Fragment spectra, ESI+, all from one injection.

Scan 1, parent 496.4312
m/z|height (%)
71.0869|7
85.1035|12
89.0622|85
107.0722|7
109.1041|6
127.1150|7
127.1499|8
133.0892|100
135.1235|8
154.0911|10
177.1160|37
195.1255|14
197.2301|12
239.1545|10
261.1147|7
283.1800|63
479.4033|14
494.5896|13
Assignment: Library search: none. No confident formula. Neutral losses: NH3 to 479.4033. Small ions: 127.1499 C9H19+, 71.0869 C5H11+. Retention time: 475 s.

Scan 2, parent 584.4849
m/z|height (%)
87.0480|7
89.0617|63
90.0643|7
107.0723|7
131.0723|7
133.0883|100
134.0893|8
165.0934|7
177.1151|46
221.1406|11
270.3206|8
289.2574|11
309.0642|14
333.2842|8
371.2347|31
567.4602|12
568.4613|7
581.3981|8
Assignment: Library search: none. No confident formula. Neutral losses: NH3 to 567.4602. Small ions: 89.0617 C4H9O2+. Possible markers: 89.0617 (polyethylene glycol unit). Retention time: 479 s.

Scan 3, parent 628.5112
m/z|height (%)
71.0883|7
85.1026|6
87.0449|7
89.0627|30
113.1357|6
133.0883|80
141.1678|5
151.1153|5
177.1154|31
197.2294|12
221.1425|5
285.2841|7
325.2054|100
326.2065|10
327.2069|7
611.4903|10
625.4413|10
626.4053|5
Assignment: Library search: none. No confident formula. Neutral losses: NH3 to 611.4903. Small ions: 87.0449 C4H7O2+, 85.1026 C6H13+. Retention time: 484 s.

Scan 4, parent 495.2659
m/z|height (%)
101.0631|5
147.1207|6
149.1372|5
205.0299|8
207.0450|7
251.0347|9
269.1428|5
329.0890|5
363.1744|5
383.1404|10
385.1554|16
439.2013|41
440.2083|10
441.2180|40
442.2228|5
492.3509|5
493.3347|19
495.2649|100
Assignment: Tentative composition C30H40O4P+. This scan alone may not settle the call. Retention time: 485 s.
Chance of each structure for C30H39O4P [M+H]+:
- tris(4-tert-butylphenyl) phosphate, CC(C)(C)c1ccc(OP(=O)(Oc2ccc(C(C)(C)C)cc2)Oc2ccc(C(C)(C)C)cc2)cc1 (0.25)
- tris[4-(2-methylpropyl)phenyl] phosphate, CC(C)Cc1ccc(OP(=O)(Oc2ccc(CC(C)C)cc2)Oc2ccc(CC(C)C)cc2)cc1 (0.09)
- Tris(tert-butylphenyl) phosphate, CC(C)(C)c1ccccc1OP(=O)(Oc1ccccc1C(C)(C)C)Oc1ccccc1C(C)(C)C (0.04)
- something else (0.62)

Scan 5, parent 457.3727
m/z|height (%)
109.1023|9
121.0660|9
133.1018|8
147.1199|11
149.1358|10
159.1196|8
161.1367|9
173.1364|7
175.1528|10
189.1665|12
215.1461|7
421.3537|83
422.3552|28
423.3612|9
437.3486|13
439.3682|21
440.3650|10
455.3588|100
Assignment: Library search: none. Ranked ion formulas (unconfirmed): C27H53O3S+ (score 0.24, explains 86%). Neutral losses: 2 H2O to 421.3537. Small ions: 109.1023 C8H13+. Retention time: 485 s.

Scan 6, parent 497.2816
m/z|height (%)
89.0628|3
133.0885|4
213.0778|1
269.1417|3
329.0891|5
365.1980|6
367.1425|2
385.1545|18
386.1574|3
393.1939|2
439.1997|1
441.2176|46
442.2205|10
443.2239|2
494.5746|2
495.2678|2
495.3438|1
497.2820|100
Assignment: Tentatively bis(2,4-ditert-butylphenyl) hydrogen phosphate, CC(C)(C)c1ccc(OP(=O)(O)Oc2ccc(C(C)(C)C)cc2C(C)(C)C)c(C(C)(C)C)c1 (C28H43O4P, [M+Na]+). Likely class: Organic phosphoric acids and derivatives. Another ion of the same compound would help confirm this. Retention time: 487 s.

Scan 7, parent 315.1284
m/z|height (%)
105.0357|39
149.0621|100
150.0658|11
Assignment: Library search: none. Ranked ion formulas (unconfirmed): C16H19N4OS+ (score 0.27, explains 95%). Retention time: 487 s.

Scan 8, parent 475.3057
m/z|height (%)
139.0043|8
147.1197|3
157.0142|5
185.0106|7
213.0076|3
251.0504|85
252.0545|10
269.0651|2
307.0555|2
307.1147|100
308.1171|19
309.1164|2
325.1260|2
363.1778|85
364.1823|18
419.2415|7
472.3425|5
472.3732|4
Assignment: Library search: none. Ranked ion formulas (unconfirmed): C28H43O6+ (score 0.49, explains 65%). Retention time: 488 s.

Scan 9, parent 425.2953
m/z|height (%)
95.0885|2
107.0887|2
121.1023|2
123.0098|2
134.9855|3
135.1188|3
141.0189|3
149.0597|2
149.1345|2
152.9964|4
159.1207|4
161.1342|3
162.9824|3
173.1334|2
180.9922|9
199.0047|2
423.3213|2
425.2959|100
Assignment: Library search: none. No confident formula. Small ions: 149.1345 C11H17+, 135.1188 C10H15+, 121.1023 C9H13+. Retention time: 493 s.

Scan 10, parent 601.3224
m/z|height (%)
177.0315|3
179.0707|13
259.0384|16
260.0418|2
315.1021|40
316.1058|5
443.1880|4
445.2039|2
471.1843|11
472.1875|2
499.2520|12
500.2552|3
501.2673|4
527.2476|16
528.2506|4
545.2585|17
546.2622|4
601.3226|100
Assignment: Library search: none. Ranked ion formulas (unconfirmed): C28H50NaO12+ (score 0.09, explains 100%). Neutral losses: C4H8 to 545.2585. Retention time: 495 s.

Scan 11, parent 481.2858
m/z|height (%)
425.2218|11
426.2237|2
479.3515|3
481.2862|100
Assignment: Tentative composition C32H37N2O2+. This scan alone may not settle the call. Retention time: 495 s.
Chance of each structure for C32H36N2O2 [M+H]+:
- 4-[4-(4-butoxyanilino)phenyl]-N-(4-butoxyphenyl)aniline, CCCCOc1ccc(Nc2ccc(-c3ccc(Nc4ccc(OCCCC)cc4)cc3)cc2)cc1 (0.06)
- CCCCn1c2cc3c(=O)c4c(C)cc(C)cc4n(CCCC)c3cc2c(=O)c2c(C)cc(C)cc21 (0.05)
- 2,5,9-tributyl-12H-quinolino[2,3-b]acridine-7,14-dione, CCCCc1ccc2[nH]c3cc4c(=O)c5cc(CCCC)ccc5n(CCCC)c4cc3c(=O)c2c1 (0.03)
- something else (0.86)

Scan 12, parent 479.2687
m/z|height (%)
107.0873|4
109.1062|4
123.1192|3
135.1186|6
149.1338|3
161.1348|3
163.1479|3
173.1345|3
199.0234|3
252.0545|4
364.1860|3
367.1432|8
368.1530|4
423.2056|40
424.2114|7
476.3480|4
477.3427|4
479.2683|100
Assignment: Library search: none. No confident formula. Neutral losses: C4H8 to 423.2056. Small ions: 149.1338 C11H17+, 135.1186 C10H15+, 107.0873 C8H11+. Retention time: 498 s.

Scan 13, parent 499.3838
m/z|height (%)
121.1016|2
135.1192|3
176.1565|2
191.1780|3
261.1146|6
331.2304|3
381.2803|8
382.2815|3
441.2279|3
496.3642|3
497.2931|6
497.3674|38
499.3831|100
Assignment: Tentative composition C32H51O4+. This scan alone may not settle the call. Retention time: 500 s.

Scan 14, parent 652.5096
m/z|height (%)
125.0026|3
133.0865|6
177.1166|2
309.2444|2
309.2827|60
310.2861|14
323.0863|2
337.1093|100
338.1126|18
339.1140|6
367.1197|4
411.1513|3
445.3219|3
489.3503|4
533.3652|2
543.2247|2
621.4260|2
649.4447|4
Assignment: Ion formula C34H70NO10+; adduct and structure open. Retention time: 512 s.

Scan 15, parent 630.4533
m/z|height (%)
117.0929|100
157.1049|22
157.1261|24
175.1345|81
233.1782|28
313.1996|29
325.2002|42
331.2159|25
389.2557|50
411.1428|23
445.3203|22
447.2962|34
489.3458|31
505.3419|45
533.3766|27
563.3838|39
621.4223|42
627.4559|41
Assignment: Tentative composition C32H65NNaO9+. Another ion of the same compound would help confirm this. Retention time: 516 s.

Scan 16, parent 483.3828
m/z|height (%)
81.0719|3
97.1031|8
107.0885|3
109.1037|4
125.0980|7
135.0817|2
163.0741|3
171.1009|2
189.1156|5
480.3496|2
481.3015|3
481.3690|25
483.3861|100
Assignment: Tentative composition C30H52NaO3+. This scan alone may not settle the call. Retention time: 518 s.

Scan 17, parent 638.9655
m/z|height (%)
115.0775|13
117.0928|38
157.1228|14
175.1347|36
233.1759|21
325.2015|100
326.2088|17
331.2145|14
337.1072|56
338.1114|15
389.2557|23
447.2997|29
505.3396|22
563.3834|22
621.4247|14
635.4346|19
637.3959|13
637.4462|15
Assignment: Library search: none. No confident formula. Small ions: 117.0928 C6H13O2+, 115.0775 C6H11O2+. Retention time: 519 s.

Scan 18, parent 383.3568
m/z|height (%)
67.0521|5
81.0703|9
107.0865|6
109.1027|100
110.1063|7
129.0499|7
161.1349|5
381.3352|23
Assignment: Likely formula C24H46O3 ([M+H]+, ion C24H47O3+). Retention time: 521 s.

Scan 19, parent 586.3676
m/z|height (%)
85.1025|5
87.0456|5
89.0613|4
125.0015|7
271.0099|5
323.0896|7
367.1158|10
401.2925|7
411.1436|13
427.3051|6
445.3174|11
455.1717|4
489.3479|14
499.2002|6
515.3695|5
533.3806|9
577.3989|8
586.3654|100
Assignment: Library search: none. No confident formula. Small ions: 89.0613 C4H9O2+, 87.0456 C4H7O2+, 85.1025 C6H13+. Possible markers: 89.0613 (polyethylene glycol unit). Retention time: 522 s.

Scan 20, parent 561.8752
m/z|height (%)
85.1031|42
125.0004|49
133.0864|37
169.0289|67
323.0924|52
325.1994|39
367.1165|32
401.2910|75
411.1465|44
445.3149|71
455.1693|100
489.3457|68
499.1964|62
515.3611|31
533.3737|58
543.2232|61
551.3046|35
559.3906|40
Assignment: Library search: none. No confident formula. Small ions: 85.1031 C6H13+. Retention time: 523 s.

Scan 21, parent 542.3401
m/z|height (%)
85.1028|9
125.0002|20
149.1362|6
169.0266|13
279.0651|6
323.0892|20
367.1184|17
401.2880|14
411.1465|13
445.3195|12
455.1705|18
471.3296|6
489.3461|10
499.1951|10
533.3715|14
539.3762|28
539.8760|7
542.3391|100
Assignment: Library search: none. No confident formula. Small ions: 85.1028 C6H13+. Retention time: 523 s.

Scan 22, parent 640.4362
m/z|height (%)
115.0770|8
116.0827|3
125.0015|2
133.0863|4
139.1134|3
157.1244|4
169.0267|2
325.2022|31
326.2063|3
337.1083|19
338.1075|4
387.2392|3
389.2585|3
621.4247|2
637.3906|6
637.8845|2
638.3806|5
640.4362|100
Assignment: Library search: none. Ranked ion formulas (unconfirmed): C35H63NO7P+ (score 0.17, explains 79%); C42H58NO4+ (score 0.10, explains 75%). Small ions: 157.1244 C9H17O2+. Retention time: 525 s.

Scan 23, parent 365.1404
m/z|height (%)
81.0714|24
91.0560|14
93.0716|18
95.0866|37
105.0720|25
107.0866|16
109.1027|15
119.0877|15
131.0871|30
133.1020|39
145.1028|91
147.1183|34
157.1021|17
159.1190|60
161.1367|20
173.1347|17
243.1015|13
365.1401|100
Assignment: Tentative composition C22H21O5+. Retention time: 526 s.

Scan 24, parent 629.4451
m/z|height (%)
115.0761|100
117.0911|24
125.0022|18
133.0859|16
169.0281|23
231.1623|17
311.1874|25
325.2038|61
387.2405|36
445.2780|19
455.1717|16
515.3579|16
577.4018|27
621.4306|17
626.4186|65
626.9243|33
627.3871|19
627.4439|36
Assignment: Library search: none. No confident formula. Retention time: 526 s.

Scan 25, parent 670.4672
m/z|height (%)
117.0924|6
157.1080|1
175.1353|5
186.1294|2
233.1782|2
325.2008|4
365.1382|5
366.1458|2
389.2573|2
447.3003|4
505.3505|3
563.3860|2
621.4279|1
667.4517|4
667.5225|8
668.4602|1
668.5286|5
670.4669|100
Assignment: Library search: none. No confident formula. Retention time: 528 s.

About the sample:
Organism: Homo sapiens
Acquired on: maXis
Study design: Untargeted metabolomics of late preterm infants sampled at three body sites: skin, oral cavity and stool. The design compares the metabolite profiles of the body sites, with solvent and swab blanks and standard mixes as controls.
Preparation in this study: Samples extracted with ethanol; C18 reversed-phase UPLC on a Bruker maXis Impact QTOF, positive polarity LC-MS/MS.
Clinical group: healthy late preterm infant
Method: C18 RP-UPLC maXis Impact positive mode
Material: oral cavity swab
